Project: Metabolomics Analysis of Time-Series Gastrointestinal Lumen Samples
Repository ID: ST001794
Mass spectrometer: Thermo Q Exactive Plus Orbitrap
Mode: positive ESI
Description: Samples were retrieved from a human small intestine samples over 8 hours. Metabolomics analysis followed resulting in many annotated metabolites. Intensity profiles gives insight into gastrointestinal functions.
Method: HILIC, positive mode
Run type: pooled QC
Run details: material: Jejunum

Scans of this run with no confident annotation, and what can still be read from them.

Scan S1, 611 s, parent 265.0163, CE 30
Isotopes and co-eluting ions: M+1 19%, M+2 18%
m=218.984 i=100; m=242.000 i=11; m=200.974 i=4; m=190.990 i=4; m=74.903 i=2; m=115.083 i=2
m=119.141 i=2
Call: Likely metal adduct ion.

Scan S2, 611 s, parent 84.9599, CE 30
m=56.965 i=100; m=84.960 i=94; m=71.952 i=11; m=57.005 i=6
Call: Likely inorganic or metal-containing ion. A better scan would help confirm this.

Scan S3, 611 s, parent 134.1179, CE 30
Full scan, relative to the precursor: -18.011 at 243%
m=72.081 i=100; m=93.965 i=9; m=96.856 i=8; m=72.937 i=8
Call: Ion C6H16NO2+, likely [M+H]+ of C6H15NO2; structure open.
Ranked candidates for C6H15NO2 [M+H]+: 2-(2-(Dimethylamino)ethoxy)ethanol, CN(C)CCOCCO 0.12 | 2-(3-amino-2-methylpropoxy)ethanol, CC(CN)COCCO 0.03 | something else 0.85
Annotated peaks: m/z 72.081 C4H10N+ (C2H6O2 lost)

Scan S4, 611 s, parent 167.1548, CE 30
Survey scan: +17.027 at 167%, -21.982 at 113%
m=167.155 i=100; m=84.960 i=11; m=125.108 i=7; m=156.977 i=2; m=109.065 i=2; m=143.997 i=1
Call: Composition C10H19N2+; not identified further. A better scan would help confirm this.

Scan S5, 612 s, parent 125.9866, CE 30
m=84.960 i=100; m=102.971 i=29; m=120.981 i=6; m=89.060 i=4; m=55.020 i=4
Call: Reads as calcium adduct ion (CaC3H4NO2+).

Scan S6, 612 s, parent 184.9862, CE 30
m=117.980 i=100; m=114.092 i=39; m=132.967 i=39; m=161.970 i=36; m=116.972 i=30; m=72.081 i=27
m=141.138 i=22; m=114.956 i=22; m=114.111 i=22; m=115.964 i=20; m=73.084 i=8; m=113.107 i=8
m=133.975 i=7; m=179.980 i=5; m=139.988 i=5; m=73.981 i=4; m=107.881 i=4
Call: Likely inorganic or metal-containing ion.

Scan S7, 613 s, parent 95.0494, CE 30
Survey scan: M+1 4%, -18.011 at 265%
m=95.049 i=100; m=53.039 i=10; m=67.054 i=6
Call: Ion C6H7O+, likely [M+H]+ of C6H6O; structure open.
Ranked candidates for C6H6O [M+H]+: Phenol, Oc1ccccc1 0.41 | bicyclo[2.2.0]hex-5-en-2-one, O=C1CC2C=CC12 0.04 | something else 0.55
Annotated peaks: m/z 53.039 C4H5+ (C2H2O lost) | m/z 67.054 C5H7+ (CO lost) | m/z 95.049 C6H7O+ (precursor)

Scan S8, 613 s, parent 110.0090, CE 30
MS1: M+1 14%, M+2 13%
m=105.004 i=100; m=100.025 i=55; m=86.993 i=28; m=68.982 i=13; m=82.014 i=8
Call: Reads as magnesium adduct ion (MgC3H4NO2+).

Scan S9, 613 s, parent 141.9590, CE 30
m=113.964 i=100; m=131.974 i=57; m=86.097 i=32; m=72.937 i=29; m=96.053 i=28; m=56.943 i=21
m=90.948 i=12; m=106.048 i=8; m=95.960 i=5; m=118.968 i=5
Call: Likely inorganic or metal-containing ion. The spectrum may be mixed.

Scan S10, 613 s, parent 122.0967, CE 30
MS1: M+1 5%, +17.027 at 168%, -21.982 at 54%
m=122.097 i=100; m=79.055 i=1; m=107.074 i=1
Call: Ion C8H12N+, likely [M+H]+ of C8H11N; structure open. A better scan would help confirm this.
Ranked candidates for C8H11N [M+H]+: 5-Ethyl-2-methylpyridine, CCc1ccc(C)nc1 0.33 | 2,4,6-Trimethylpyridine, Cc1cc(C)nc(C)c1 0.06 | 2,4-Dimethylaniline, Cc1ccc(N)c(C)c1 0.06 | something else 0.55
Annotated peaks: m/z 79.055 C6H7+ (C2H5N lost) | m/z 107.074 C7H9N+• | m/z 122.097 C8H12N+ (precursor)

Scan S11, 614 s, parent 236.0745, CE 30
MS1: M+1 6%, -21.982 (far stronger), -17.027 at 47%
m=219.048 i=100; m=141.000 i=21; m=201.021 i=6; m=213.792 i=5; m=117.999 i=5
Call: Best ion formula, uncertain: C12H14NO2S+.
Annotated peaks: m/z 141.000 C6H5O2S+ (C6H9N lost) | m/z 219.048 C12H11O2S+ (NH3 lost)

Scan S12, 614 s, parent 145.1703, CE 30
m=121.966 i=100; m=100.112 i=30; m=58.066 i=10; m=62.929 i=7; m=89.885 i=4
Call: Best ion formula, uncertain: C8H21N2+. Some main peaks are unassigned, so the spectrum may be mixed. The spectrum may be mixed.

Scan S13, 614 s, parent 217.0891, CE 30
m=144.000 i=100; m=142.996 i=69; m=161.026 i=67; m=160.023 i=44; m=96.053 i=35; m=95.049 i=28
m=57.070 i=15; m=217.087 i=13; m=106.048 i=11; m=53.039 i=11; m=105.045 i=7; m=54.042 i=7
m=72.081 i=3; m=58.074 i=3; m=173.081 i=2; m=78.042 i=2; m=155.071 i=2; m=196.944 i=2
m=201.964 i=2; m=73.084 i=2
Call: Reads as magnesium adduct ion (MgC4H16N3O4Na+).

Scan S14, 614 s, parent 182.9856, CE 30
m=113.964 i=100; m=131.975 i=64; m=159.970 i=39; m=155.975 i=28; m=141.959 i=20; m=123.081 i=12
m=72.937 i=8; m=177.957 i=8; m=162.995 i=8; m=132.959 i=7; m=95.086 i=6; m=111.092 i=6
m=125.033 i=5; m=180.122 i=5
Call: Likely inorganic or metal-containing ion.

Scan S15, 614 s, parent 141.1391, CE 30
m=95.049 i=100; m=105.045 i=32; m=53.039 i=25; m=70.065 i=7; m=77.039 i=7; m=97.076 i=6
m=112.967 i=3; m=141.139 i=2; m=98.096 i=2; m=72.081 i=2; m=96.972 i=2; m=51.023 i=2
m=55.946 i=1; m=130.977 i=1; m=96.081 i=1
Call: Ion C8H17N2+, likely [M+H]+ of C8H16N2; structure open. Some main peaks are unassigned, so the spectrum may be mixed. The spectrum may be mixed.

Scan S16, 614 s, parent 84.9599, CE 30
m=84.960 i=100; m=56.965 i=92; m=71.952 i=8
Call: Likely inorganic or metal-containing ion. A better scan would help confirm this.

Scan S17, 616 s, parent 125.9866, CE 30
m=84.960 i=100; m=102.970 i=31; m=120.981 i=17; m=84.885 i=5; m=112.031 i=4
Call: Reads as calcium adduct ion (CaC3H4NO2+).

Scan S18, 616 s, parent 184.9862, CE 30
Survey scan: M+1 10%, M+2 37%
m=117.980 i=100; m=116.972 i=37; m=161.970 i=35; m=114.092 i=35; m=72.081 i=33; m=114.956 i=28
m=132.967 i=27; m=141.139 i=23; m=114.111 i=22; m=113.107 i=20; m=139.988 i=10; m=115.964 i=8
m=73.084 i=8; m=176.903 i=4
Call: Likely inorganic or metal-containing ion.

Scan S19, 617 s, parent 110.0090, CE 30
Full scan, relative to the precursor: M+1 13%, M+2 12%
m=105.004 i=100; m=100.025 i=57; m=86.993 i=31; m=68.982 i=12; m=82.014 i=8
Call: Reads as magnesium adduct ion (MgC3H4NO2+).
